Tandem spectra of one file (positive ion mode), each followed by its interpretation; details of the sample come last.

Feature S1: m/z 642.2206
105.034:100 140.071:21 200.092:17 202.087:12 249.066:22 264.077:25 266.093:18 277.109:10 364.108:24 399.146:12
Small ions: 140.071 C7H10NO2+. It comes off at 33.2 min.

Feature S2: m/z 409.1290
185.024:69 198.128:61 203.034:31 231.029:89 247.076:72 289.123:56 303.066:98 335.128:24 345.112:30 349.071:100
Unknown. It comes off at 33.2 min.

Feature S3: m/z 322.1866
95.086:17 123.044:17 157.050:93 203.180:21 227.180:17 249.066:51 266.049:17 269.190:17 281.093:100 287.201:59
Unassigned. It comes off at 33.2 min.

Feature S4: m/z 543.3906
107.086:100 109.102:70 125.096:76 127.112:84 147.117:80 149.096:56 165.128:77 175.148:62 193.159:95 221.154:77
Small ions: 165.128 C11H17O+, 149.096 C10H13O+, 147.117 C11H15+, 127.112 C8H15O+, 125.096 C8H13O+, 109.102 C8H13+, 107.086 C8H11+. It comes off at 33.2 min.

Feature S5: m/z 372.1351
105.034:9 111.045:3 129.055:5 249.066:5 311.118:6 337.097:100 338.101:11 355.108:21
Unknown. It comes off at 33.3 min.

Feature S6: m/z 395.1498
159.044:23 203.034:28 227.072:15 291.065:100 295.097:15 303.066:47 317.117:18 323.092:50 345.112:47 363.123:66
Reads as calcium adduct ion (CaC15H28N2O6Na+). It comes off at 33.3 min.

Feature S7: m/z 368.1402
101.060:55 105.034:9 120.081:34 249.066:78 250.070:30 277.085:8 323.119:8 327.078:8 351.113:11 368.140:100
Small ions: 120.081 C8H10N+, 101.060 C5H9O2+. It comes off at 33.3 min.

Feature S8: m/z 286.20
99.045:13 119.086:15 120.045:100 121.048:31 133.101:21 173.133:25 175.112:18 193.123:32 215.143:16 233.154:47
Small ions: 99.045 C5H7O2+. It comes off at 33.3 min.

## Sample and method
Source: Aspergillus terreus
Instrument: Q Exactive
Title: FAC-MS A terreus
Keywords: FAC-MS
